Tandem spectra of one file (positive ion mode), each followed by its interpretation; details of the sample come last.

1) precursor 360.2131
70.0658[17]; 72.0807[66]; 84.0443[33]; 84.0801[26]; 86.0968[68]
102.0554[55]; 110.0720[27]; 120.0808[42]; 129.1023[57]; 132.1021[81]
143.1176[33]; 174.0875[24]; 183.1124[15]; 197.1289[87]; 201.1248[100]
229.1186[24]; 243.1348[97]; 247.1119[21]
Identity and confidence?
Tentatively Glu-Leu-Val, CC(C)CC(NC(=O)C(N)CCC(=O)O)C(=O)NC(C(=O)O)C(C)C or a related isomer (C16H29N3O6, [M+H]+). Estimated probability 0.51. RT = 226 s.
Peak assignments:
  243.1348 C11H19N2O4+
  229.1186 C10H17N2O4+
  201.1248 C9H17N2O3+
  197.1289 C10H17N2O2+
  183.1124 C9H15N2O2+
  174.0875 C6H12N3O3+
  143.1176 C7H15N2O+
  132.1021 C6H14NO2+
  129.1023 C6H13N2O+
  120.0808 C8H10N+
  110.0720 C5H8N3+
  102.0554 C4H8NO2+
  86.0968 C5H12N+
  84.0801 C5H10N+
  84.0443 C4H6NO+
  72.0807 C4H10N+
  70.0658 C4H8N+
Candidates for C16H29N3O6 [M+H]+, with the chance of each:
  Val-Glu-Leu, CC(C)CC(NC(=O)C(CCC(=O)O)NC(=O)C(N)C(C)C)C(=O)O, p=0.11
  Glu-Leu-Val, CC(C)CC(NC(=O)C(N)CCC(=O)O)C(=O)NC(C(=O)O)C(C)C, p=0.06
  Val-Glu-Ile, CCC(C)C(NC(=O)C(CCC(=O)O)NC(=O)C(N)C(C)C)C(=O)O, p=0.06
  Glu-Val-Leu, CC(C)CC(NC(=O)C(NC(=O)C(N)CCC(=O)O)C(C)C)C(=O)O, p=0.04
  Glu-Ile-Val, CCC(C)C(NC(=O)C(N)CCC(=O)O)C(=O)NC(C(=O)O)C(C)C, p=0.03
  other, p=0.70

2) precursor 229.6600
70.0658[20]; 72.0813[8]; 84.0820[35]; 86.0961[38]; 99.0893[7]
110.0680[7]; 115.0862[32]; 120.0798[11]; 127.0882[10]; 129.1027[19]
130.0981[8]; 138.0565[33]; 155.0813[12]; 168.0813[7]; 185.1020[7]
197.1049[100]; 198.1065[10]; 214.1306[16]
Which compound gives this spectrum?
Unassigned. RT = 220 s

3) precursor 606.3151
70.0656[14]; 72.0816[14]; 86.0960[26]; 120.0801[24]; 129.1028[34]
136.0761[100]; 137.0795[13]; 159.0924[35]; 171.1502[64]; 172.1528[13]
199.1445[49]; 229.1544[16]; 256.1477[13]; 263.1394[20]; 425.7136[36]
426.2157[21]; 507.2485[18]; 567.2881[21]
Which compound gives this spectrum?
Small ions: 171.1502 C9H19N2O+, 129.1028 C6H13N2O+, 120.0801 C8H10N+, 86.0960 C5H12N+, 72.0816 C4H10N+, 70.0656 C4H8N+. Often a marker: 120.0801 (phenylalanine immonium), 86.0960 (leucine or isoleucine immonium); isomers are possible. RT = 255 s

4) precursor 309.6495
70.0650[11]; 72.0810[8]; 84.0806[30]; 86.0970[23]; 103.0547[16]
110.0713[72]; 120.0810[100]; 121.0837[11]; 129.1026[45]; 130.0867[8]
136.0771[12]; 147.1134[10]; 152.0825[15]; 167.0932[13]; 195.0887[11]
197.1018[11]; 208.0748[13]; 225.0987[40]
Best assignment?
Small ions: 103.0547 C8H7+, 86.0970 C5H12N+, 84.0806 C5H10N+, 72.0810 C4H10N+, 70.0650 C4H8N+. Often a marker: 86.0970 (leucine or isoleucine immonium), 84.0806 (lysine or pipecolate immonium); isomers are possible. RT = 210 s

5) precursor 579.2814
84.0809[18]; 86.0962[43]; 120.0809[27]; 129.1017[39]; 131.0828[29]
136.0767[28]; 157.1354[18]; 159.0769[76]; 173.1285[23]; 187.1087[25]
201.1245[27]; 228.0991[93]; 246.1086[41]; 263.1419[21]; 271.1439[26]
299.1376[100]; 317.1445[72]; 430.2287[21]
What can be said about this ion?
Best ion formula, uncertain: C23H43N6O9S+. A better scan would help confirm this. Estimated probability 0.71. RT = 226 s.
Peak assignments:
  299.1376 C9H23N4O5S+
  263.1419 C11H23N2O3S+
  246.1086 C9H16N3O5+
  228.0991 C9H14N3O4+
  201.1245 C9H17N2O3+
  187.1087 C8H15N2O3+
  173.1285 C8H17N2O2+
  159.0769 C6H11N2O3+
  136.0767 C8H10NO+
  129.1017 C6H13N2O+
  120.0809 C8H10N+
  86.0962 C5H12N+
  84.0809 C5H10N+

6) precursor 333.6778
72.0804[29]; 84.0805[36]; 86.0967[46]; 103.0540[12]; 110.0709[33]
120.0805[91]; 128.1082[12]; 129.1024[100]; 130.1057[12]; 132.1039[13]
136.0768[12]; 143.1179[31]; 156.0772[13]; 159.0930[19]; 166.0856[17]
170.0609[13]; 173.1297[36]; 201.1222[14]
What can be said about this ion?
Small ions: 128.1082 C7H14NO+, 120.0805 C8H10N+, 110.0709 C5H8N3+, 103.0540 C8H7+, 86.0967 C5H12N+, 84.0805 C5H10N+, 72.0804 C4H10N+. Often a marker: 120.0805 (phenylalanine immonium), 110.0709 (histidine immonium), 86.0967 (leucine or isoleucine immonium); isomers are possible. RT = 231 s

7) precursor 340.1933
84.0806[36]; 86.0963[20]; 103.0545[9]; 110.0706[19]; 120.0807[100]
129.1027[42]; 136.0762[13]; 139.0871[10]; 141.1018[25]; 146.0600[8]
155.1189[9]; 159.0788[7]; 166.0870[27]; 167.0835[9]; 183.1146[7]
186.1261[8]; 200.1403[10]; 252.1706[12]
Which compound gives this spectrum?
Small ions: 139.0871 C7H11N2O+, 136.0762 C8H10NO+, 129.1027 C6H13N2O+, 120.0807 C8H10N+, 110.0706 C5H8N3+, 103.0545 C8H7+, 86.0963 C5H12N+, 84.0806 C5H10N+. Often a marker: 120.0807 (phenylalanine immonium), 110.0706 (histidine immonium), 86.0963 (leucine or isoleucine immonium); isomers are possible. RT = 221 s

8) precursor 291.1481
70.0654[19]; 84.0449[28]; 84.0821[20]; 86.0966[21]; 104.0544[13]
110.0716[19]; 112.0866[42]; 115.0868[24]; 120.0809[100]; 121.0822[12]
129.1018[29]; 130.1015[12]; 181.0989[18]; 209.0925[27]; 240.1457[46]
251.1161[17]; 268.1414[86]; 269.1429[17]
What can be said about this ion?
Small ions: 120.0809 C8H10N+, 115.0868 C5H11N2O+, 112.0866 C5H10N3+, 86.0966 C5H12N+, 84.0449 C4H6NO+, 70.0654 C4H8N+. Often a marker: 120.0809 (phenylalanine immonium), 86.0966 (leucine or isoleucine immonium), 84.0449 (glutamate or glutamine fragment); isomers are possible. RT = 219 s

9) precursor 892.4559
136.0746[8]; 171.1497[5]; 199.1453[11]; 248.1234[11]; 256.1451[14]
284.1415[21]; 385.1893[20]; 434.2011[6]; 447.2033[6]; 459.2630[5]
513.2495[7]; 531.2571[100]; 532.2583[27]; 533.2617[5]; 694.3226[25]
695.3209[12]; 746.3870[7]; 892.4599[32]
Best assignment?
Likely CC(C)C(N)C(=O)NC(C(=O)NC(Cc1ccc(O)cc1)C(=O)N1CCCC1C(=O)NC(Cc1c[nH]c2ccccc12)C(=O)NC(C(=O)NC(CCC(N)=O)C(=O)O)C(C)O)C(C)C or a close isomer (C44H61N9O11, [M+H]+). Class: Polypeptides. Estimated probability 0.77. RT = 258 s.
Peak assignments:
  892.4599 C44H62N9O11+ (precursor)
  256.1451 C15H18N3O+
  199.1453 C10H19N2O2+
  171.1497 C9H19N2O+
Candidates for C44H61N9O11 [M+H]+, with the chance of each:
  CC(C)C(N)C(=O)NC(C(=O)NC(Cc1ccc(O)cc1)C(=O)N1CCCC1C(=O)NC(Cc1c[nH]c2ccccc12)C(=O)NC(C(=O)NC(CCC(N)=O)C(=O)O)C(C)O)C(C)C, p=0.77
  other, p=0.23

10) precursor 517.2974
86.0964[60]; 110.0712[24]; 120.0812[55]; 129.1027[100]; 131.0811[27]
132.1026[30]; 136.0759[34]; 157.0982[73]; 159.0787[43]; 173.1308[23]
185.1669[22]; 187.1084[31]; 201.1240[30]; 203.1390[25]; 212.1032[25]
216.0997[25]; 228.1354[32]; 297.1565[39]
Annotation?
Best ion formula, uncertain: C22H41N6O8+. Estimated probability 0.66. RT = 229 s.
Peak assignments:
  228.1354 C10H18N3O3+
  212.1032 C9H14N3O3+
  203.1390 C9H19N2O3+
  201.1240 C9H17N2O3+
  187.1084 C8H15N2O3+
  159.0787 C9H9N3+•
  157.0982 C7H13N2O2+
  136.0759 C8H10NO+
  132.1026 C6H14NO2+
  131.0811 C5H11N2O2+
  129.1027 C6H13N2O+
  120.0812 C8H10N+
  110.0712 C5H8N3+
  86.0964 C5H12N+

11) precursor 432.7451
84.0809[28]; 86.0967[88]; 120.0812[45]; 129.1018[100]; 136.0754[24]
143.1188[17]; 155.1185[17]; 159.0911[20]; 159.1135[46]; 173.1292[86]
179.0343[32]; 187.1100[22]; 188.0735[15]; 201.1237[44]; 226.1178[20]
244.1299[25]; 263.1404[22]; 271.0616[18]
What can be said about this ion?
Small ions: 159.0911 C10H11N2+, 155.1185 C8H15N2O+, 143.1188 C7H15N2O+, 120.0812 C8H10N+, 86.0967 C5H12N+, 84.0809 C5H10N+. Often a marker: 159.0911 (tryptophan immonium), 120.0812 (phenylalanine immonium), 86.0967 (leucine or isoleucine immonium); isomers are possible. RT = 250 s

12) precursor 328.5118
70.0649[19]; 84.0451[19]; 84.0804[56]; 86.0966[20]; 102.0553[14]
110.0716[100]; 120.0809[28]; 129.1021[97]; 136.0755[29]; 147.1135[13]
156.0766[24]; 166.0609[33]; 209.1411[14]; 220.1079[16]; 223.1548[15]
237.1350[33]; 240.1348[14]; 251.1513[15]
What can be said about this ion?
Small ions: 120.0809 C8H10N+, 102.0553 C4H8NO2+, 86.0966 C5H12N+, 84.0804 C5H10N+, 84.0451 C4H6NO+, 70.0649 C4H8N+. Often a marker: 120.0809 (phenylalanine immonium), 86.0966 (leucine or isoleucine immonium), 84.0804 (lysine or pipecolate immonium); isomers are possible. RT = 207 s

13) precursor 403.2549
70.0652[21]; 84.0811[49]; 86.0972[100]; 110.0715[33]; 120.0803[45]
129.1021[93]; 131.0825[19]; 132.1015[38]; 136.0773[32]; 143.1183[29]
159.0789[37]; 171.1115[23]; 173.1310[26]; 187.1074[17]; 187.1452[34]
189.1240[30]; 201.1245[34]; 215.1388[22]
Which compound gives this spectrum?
Likely formula C18H34N4O6 ([M+H]+, ion C18H35N4O6+). A better scan would help confirm this. Estimated probability 0.70. RT = 231 s.
Peak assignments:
  215.1388 C10H19N2O3+
  201.1245 C9H17N2O3+
  189.1240 C8H17N2O3+
  187.1452 C9H19N2O2+
  187.1074 C8H15N2O3+
  159.0789 C9H9N3+•
  143.1183 C7H15N2O+
  132.1015 C6H14NO2+
  131.0825 C5H11N2O2+
  129.1021 C6H13N2O+
  120.0803 C8H10N+
  110.0715 C5H8N3+
  86.0972 C5H12N+
  84.0811 C5H10N+
  70.0652 C4H8N+

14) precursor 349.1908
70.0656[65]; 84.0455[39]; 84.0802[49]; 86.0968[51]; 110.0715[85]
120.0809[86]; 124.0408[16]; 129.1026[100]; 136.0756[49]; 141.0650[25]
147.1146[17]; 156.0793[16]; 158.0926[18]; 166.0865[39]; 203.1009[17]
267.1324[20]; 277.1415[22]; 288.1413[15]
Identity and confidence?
Small ions: 158.0926 C6H12N3O2+, 120.0809 C8H10N+, 86.0968 C5H12N+, 84.0802 C5H10N+, 84.0455 C4H6NO+, 70.0656 C4H8N+. Often a marker: 120.0809 (phenylalanine immonium), 86.0968 (leucine or isoleucine immonium), 84.0802 (lysine or pipecolate immonium); isomers are possible. RT = 210 s

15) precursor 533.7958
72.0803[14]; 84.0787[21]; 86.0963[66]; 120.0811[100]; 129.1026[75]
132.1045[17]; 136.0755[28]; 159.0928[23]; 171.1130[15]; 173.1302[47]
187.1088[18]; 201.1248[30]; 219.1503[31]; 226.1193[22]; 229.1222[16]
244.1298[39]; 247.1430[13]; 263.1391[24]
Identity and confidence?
Small ions: 129.1026 C6H13N2O+, 120.0811 C8H10N+, 86.0963 C5H12N+, 72.0803 C4H10N+. Often a marker: 120.0811 (phenylalanine immonium), 86.0963 (leucine or isoleucine immonium); isomers are possible. RT = 261 s

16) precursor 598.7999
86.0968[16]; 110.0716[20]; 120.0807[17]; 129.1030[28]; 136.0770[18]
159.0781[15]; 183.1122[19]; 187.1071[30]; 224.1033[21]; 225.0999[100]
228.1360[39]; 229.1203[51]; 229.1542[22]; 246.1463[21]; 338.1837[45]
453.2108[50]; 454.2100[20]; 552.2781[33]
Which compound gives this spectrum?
Small ions: 129.1030 C6H13N2O+, 120.0807 C8H10N+, 86.0968 C5H12N+. Often a marker: 120.0807 (phenylalanine immonium), 86.0968 (leucine or isoleucine immonium); isomers are possible. RT = 226 s

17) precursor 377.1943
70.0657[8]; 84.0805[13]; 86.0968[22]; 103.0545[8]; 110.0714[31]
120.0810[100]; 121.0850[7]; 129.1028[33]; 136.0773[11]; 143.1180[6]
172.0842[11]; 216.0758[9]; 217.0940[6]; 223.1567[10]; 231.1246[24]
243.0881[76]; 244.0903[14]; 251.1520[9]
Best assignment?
Small ions: 129.1028 C6H13N2O+, 120.0810 C8H10N+, 110.0714 C5H8N3+, 103.0545 C8H7+, 86.0968 C5H12N+, 84.0805 C5H10N+, 70.0657 C4H8N+. Often a marker: 120.0810 (phenylalanine immonium), 110.0714 (histidine immonium), 86.0968 (leucine or isoleucine immonium); isomers are possible. RT = 227 s

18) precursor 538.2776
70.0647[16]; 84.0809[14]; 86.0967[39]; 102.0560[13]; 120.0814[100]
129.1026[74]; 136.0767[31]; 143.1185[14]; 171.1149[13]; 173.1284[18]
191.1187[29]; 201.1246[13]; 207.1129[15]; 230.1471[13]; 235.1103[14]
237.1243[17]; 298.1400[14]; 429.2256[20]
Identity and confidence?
Small ions: 143.1185 C7H15N2O+, 136.0767 C8H10NO+, 120.0814 C8H10N+, 102.0560 C4H8NO2+, 86.0967 C5H12N+, 84.0809 C5H10N+, 70.0647 C4H8N+. Often a marker: 136.0767 (tyrosine immonium), 120.0814 (phenylalanine immonium), 86.0967 (leucine or isoleucine immonium); isomers are possible. Ranked ion formulas (unconfirmed): C26H40N3O9+ (92% of fragment height). RT = 250 s

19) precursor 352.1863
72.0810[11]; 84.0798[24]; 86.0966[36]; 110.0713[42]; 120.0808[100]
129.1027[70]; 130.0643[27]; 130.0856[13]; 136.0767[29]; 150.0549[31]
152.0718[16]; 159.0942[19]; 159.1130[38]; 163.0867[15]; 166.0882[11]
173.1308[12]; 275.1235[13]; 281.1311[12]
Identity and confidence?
Likely formula C17H25N3O5 ([M+H]+, ion C17H26N3O5+). Estimated probability 0.88. RT = 231 s.
Peak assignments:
  163.0867 C9H11N2O+
  159.1130 C7H15N2O2+
  152.0718 C8H10NO2+
  150.0549 C8H8NO2+
  136.0767 C8H10NO+
  130.0856 C6H12NO2+
  129.1027 C6H13N2O+
  120.0808 C8H10N+
  110.0713 C5H8N3+
  86.0966 C5H12N+
  72.0810 C4H10N+

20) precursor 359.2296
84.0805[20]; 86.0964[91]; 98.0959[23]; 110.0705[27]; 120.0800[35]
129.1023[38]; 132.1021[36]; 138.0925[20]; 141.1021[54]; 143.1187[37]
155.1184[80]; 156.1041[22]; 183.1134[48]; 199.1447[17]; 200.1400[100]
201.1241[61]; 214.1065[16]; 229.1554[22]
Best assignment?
Tentatively Asn-Ile-Leu, CCC(C)C(NC(=O)C(N)CC(N)=O)C(=O)NC(CC(C)C)C(=O)O or a related isomer (C16H30N4O5, [M+H]+). Class: Polypeptides. Estimated probability 0.52. RT = 239 s.
Peak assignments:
  229.1554 C11H21N2O3+
  214.1065 C8H14N4O3+•
  201.1241 C9H17N2O3+
  200.1400 C9H18N3O2+
  199.1447 C10H19N2O2+
  183.1134 C9H15N2O2+
  155.1184 C8H15N2O+
  143.1187 C7H15N2O+
  141.1021 C7H13N2O+
  138.0925 C8H12NO+
  132.1021 C6H14NO2+
  129.1023 C6H13N2O+
  98.0959 C6H12N+
  86.0964 C5H12N+
  84.0805 C5H10N+

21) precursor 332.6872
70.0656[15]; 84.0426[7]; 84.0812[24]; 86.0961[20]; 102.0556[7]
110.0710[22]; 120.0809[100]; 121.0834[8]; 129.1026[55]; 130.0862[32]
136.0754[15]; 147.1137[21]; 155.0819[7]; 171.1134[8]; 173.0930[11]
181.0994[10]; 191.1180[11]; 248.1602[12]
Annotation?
Small ions: 120.0809 C8H10N+, 110.0710 C5H8N3+, 102.0556 C4H8NO2+, 86.0961 C5H12N+, 84.0812 C5H10N+, 70.0656 C4H8N+. Often a marker: 120.0809 (phenylalanine immonium), 110.0710 (histidine immonium), 86.0961 (leucine or isoleucine immonium); isomers are possible. RT = 208 s

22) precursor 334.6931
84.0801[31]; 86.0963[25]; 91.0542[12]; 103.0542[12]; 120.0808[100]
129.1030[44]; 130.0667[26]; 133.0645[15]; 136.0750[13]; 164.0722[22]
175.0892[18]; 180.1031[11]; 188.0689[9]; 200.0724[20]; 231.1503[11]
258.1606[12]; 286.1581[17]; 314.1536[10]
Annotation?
Small ions: 129.1030 C6H13N2O+, 120.0808 C8H10N+, 103.0542 C8H7+, 91.0542 C7H7+, 86.0963 C5H12N+, 84.0801 C5H10N+. Often a marker: 120.0808 (phenylalanine immonium), 86.0963 (leucine or isoleucine immonium), 84.0801 (lysine or pipecolate immonium); isomers are possible. RT = 260 s

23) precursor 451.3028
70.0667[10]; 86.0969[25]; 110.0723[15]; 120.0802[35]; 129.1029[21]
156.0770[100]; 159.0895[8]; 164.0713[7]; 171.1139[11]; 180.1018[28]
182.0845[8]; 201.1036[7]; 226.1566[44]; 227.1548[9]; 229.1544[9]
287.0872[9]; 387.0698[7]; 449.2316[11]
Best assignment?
Small ions: 129.1029 C6H13N2O+, 120.0802 C8H10N+, 86.0969 C5H12N+. Often a marker: 120.0802 (phenylalanine immonium), 86.0969 (leucine or isoleucine immonium); isomers are possible. RT = 265 s

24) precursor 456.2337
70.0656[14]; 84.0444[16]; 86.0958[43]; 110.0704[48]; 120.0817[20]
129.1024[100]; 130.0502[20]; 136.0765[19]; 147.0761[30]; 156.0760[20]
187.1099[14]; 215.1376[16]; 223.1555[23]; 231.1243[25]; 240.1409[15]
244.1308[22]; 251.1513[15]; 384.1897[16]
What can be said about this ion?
Small ions: 147.0761 C5H11N2O3+, 136.0765 C8H10NO+, 130.0502 C5H8NO3+, 120.0817 C8H10N+, 86.0958 C5H12N+, 84.0444 C4H6NO+, 70.0656 C4H8N+. Often a marker: 136.0765 (tyrosine immonium), 120.0817 (phenylalanine immonium), 86.0958 (leucine or isoleucine immonium); isomers are possible. RT = 207 s

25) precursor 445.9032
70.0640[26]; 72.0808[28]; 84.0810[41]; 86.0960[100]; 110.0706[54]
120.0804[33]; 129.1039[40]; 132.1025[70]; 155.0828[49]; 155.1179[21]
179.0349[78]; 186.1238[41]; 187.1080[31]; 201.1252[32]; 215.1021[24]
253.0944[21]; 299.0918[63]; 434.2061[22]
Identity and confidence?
Small ions: 132.1025 C6H14NO2+, 120.0804 C8H10N+, 110.0706 C5H8N3+, 86.0960 C5H12N+, 84.0810 C5H10N+, 72.0808 C4H10N+. Often a marker: 120.0804 (phenylalanine immonium), 110.0706 (histidine immonium), 86.0960 (leucine or isoleucine immonium); isomers are possible. RT = 239 s

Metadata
Organism: Rattus norvegicus
Acquired on: impact
Sample metadata: method: C18 reversed-phase UHPLC, positive mode, Bruker maXis Impact; material: cecal content
Keywords: GNPS, Metabolomics
